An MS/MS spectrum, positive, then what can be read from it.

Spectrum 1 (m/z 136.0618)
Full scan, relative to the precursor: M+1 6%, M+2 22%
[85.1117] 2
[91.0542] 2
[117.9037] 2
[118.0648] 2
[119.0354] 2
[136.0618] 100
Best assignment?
The ion is C5H6N5+. Elutes at 17.8 min. Energy setting: 40.

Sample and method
Organism: Mus musculus
MS platform: Thermo Q Exactive Plus Orbitrap
Study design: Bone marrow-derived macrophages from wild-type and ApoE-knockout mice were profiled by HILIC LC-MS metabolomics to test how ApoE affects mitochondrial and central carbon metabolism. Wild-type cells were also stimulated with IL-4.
Time: 16 hours
Material: bone marrow-derived macrophages
Dose: 20 ng/mL
Genotype: wild type
Treatment: IL-4
Study: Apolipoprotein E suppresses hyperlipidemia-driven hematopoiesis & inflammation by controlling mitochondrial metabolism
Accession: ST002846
